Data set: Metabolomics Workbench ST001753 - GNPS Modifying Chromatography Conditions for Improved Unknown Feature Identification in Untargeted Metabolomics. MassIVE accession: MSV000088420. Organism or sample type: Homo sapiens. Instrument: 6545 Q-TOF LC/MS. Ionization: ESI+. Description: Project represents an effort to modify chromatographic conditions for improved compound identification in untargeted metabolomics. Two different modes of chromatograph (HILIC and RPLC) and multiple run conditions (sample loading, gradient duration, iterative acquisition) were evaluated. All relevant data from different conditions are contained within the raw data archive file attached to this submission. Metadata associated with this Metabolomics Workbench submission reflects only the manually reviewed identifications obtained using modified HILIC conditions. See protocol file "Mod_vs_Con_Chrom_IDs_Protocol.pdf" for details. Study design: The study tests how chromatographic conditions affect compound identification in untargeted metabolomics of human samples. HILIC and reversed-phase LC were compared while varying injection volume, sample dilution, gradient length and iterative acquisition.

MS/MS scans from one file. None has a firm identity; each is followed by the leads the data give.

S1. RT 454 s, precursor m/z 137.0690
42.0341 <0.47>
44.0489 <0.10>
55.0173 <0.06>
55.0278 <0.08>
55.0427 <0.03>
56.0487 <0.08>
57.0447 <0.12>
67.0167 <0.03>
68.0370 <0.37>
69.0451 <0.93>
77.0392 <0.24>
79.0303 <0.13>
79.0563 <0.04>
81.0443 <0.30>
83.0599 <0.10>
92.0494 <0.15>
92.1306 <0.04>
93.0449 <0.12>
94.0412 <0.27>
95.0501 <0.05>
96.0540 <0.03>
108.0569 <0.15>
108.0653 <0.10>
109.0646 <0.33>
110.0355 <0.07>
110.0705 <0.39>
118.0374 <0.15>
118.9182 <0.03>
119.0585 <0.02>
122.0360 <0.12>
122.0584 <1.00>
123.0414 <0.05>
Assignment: Fragments with one fitting formula: 108.0653 C3H10NO3+, 92.0494 C6H6N+, 83.0599 C4H7N2+, 81.0443 C4H5N2+, 69.0451 C3H5N2+, 57.0447 C2H5N2+, 56.0487 C3H6N+, 55.0173 C3H3O+, 44.0489 C2H6N+, 42.0341 C2H4N+.

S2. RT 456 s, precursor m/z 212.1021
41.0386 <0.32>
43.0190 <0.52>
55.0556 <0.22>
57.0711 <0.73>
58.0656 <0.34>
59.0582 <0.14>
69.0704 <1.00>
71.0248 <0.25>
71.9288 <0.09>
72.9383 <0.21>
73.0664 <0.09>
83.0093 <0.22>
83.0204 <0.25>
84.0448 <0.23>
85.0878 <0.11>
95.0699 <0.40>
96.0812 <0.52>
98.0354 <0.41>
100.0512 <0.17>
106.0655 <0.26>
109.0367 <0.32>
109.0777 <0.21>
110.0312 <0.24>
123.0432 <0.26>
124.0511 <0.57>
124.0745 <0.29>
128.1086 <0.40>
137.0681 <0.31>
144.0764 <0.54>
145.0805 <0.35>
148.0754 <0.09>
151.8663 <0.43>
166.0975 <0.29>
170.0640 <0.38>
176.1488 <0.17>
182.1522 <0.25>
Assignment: Fragments with one fitting formula: 106.0655 C7H8N+, 96.0812 C6H10N+, 84.0448 C4H6NO+, 71.0248 C2H3N2O+, 69.0704 C5H9+, 58.0656 C3H8N+, 43.0190 C2H3O+, 41.0386 C3H5+. Possible markers: 84.0448 (glutamate or glutamine fragment).

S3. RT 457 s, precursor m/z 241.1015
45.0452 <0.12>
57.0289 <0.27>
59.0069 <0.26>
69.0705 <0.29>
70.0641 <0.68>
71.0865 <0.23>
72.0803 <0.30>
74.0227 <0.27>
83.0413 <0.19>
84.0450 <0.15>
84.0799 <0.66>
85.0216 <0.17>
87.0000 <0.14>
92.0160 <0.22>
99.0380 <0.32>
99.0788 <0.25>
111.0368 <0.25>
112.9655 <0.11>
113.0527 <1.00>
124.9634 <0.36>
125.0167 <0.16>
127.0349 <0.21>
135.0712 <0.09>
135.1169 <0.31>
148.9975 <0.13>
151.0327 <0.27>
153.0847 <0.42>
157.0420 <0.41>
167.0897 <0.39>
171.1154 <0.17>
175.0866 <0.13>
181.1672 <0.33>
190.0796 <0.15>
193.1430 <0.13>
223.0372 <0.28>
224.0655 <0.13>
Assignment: Fragments with one fitting formula: 135.1169 C10H15+, 84.0799 C5H10N+, 84.0450 C4H6NO+, 74.0227 C2H4NO2+, 72.0803 C4H10N+, 71.0865 C5H11+, 69.0705 C5H9+. Possible markers: 84.0799 (lysine or pipecolate immonium).

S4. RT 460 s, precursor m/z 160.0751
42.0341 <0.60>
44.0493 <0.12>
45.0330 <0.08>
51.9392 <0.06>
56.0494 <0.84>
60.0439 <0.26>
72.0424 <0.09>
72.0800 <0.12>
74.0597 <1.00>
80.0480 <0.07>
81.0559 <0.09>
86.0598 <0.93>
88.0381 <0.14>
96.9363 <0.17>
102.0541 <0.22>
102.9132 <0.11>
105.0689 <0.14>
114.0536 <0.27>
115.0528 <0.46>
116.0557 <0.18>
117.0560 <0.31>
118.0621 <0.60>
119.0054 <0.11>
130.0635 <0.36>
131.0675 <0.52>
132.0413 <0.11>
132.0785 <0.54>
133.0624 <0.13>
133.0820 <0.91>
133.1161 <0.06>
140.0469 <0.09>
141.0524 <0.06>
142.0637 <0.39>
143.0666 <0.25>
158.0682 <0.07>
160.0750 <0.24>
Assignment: Likely formula C10H9NO ([M+H]+, ion C10H10NO+).

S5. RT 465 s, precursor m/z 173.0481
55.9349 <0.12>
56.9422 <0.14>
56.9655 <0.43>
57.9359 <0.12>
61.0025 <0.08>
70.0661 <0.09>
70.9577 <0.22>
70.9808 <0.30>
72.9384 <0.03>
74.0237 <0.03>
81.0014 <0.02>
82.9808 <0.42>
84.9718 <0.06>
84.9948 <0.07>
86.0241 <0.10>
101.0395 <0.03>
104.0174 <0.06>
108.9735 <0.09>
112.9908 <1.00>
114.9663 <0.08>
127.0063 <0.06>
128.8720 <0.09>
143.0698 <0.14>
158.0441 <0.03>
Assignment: Fragments with one fitting formula: 70.0661 C4H8N+.

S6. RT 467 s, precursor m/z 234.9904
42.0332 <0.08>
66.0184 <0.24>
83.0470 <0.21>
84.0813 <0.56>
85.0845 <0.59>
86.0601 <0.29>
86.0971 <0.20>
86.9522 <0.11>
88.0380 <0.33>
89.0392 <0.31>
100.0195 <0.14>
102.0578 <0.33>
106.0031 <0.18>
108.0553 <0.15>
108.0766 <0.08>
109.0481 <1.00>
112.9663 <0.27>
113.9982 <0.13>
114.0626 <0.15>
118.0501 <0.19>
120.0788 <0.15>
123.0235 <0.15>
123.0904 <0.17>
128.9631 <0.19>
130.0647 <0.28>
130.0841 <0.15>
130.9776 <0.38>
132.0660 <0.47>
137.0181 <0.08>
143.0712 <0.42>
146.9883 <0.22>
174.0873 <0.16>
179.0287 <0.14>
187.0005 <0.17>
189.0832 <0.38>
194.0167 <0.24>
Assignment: No confident match or formula.

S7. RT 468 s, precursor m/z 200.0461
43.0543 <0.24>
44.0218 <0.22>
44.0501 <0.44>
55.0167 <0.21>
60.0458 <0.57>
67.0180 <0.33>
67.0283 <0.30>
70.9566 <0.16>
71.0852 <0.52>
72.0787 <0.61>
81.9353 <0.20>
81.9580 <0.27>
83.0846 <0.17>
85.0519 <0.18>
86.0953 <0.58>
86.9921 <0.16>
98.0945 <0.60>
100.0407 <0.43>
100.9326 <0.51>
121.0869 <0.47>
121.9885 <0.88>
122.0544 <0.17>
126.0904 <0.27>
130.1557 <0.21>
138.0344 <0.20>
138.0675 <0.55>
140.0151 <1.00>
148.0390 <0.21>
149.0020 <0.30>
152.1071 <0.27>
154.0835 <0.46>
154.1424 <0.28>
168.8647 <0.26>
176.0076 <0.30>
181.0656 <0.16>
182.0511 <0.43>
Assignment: Fragments with one fitting formula: 83.0846 C6H11+, 67.0283 C3H3N2+, 55.0167 C3H3O+, 44.0501 C2H6N+, 43.0543 C3H7+.

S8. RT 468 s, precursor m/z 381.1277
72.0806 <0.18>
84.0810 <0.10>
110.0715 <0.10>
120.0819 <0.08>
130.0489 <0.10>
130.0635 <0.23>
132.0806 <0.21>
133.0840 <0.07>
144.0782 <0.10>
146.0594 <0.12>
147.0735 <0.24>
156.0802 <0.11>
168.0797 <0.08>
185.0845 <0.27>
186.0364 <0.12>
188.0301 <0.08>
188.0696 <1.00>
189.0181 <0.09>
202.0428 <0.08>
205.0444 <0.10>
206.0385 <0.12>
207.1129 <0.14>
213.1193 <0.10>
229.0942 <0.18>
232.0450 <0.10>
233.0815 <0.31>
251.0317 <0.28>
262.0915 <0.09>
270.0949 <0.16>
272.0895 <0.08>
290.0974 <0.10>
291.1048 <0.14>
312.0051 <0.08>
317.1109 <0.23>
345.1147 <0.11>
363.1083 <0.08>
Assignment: Losses from the precursor: CH2O2 + H2O to 317.1109. Fragments with one fitting formula: 156.0802 C11H10N+, 132.0806 C9H10N+, 84.0810 C5H10N+, 72.0806 C4H10N+.

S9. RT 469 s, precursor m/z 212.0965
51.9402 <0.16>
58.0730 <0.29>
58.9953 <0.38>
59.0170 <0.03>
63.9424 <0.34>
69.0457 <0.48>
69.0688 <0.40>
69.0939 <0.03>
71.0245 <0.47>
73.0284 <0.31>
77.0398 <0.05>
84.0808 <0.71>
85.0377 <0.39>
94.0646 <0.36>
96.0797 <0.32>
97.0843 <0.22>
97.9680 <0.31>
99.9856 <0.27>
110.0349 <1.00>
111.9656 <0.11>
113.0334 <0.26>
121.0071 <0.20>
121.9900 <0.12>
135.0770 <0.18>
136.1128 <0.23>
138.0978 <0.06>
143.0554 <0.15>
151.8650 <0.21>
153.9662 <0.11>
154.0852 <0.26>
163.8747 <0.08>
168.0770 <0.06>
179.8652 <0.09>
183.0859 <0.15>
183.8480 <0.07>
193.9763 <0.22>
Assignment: Fragments with one fitting formula: 136.1128 C9H14N+, 84.0808 C5H10N+, 69.0457 C3H5N2+. Possible markers: 84.0808 (lysine or pipecolate immonium).

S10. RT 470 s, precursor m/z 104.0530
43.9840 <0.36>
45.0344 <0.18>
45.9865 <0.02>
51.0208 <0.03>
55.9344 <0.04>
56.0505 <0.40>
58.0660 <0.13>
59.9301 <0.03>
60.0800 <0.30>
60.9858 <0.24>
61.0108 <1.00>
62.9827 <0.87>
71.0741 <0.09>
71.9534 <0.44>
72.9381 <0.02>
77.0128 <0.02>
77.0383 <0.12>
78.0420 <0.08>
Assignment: Tentative composition C4H10NS+. The call may need more than this one scan. Some main peaks are unassigned, so the spectrum may be mixed.

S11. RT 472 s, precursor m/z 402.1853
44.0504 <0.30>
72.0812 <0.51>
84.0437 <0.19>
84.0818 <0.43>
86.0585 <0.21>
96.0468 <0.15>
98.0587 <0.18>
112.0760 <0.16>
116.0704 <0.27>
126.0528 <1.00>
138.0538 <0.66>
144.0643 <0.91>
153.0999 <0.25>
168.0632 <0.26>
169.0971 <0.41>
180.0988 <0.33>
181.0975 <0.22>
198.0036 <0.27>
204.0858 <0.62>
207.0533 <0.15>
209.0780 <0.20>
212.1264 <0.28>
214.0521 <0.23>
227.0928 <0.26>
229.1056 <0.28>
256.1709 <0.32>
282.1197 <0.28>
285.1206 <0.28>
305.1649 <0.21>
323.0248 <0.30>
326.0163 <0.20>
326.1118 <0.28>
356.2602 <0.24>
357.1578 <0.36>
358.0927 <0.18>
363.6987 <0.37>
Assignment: Fragments with one fitting formula: 116.0704 C5H10NO2+, 84.0818 C5H10N+, 72.0812 C4H10N+, 44.0504 C2H6N+. Possible markers: 84.0818 (lysine or pipecolate immonium).

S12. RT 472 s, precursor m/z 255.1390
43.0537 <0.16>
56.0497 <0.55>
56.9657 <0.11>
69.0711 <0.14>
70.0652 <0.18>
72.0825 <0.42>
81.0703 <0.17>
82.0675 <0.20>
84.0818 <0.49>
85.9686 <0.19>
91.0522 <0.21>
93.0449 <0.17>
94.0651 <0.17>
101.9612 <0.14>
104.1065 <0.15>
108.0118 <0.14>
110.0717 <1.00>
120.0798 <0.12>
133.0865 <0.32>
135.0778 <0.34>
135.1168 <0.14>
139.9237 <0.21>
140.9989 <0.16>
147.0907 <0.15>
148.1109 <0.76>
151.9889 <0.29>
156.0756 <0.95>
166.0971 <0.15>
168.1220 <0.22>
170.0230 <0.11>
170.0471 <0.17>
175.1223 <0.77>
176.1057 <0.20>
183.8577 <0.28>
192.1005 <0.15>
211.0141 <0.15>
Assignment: Fragments with one fitting formula: 135.1168 C10H15+, 133.0865 C6H13O3+, 94.0651 C6H8N+, 84.0818 C5H10N+, 81.0703 C6H9+, 70.0652 C4H8N+, 56.0497 C3H6N+, 43.0537 C3H7+. Possible markers: 133.0865 (polyethylene glycol unit), 84.0818 (lysine or pipecolate immonium), 70.0652 (proline immonium).

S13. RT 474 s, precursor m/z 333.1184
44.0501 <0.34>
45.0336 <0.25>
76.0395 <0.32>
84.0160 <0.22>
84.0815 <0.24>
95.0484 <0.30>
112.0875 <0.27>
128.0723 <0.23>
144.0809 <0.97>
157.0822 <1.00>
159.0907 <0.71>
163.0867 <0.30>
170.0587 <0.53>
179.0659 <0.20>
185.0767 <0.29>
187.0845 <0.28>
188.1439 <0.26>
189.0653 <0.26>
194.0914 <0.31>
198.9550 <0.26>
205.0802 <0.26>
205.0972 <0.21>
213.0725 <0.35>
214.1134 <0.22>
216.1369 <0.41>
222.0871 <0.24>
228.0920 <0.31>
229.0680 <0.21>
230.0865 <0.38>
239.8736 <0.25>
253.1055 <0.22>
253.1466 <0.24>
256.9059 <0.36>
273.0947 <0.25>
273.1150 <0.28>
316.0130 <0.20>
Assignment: Fragments with one fitting formula: 144.0809 C10H10N+, 84.0815 C5H10N+, 76.0395 C2H6NO2+, 45.0336 C2H5O+, 44.0501 C2H6N+. Possible markers: 84.0815 (lysine or pipecolate immonium).

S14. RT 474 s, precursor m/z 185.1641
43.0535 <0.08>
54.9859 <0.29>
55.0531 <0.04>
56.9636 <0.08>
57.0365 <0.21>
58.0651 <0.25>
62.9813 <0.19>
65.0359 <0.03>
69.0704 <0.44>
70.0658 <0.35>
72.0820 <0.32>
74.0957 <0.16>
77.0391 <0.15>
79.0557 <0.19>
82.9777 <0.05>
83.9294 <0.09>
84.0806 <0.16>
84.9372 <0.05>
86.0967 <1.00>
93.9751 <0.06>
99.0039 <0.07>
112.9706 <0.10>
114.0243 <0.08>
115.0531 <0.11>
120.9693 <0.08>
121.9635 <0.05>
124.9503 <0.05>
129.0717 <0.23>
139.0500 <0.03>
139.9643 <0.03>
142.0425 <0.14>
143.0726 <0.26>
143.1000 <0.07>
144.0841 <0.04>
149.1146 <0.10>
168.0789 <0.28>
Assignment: Tentative composition C10H21N2O+. The call may need more than this one scan.
Assigned peaks: 43.0535 = C3H7+; 58.0651 = C3H8N+; 69.0704 = C5H9+; 70.0658 = C4H8N+; 74.0957 = C4H12N+; 77.0391 = C6H5+; 84.0806 = C5H10N+; 86.0967 = C5H12N+ loss of C5H9NO

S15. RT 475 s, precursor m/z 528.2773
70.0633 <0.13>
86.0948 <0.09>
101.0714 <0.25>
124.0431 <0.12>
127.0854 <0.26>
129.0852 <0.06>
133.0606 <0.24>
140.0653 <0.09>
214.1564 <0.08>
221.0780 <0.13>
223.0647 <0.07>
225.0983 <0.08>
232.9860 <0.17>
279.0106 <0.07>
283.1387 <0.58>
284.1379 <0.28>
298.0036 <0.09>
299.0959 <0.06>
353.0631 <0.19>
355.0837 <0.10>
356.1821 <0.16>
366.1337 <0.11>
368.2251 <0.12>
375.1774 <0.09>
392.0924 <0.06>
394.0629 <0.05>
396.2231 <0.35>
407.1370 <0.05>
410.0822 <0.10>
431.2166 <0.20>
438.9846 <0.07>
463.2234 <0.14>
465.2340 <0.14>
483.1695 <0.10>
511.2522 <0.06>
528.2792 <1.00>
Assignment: Fragments with one fitting formula: 101.0714 C4H9N2O+.
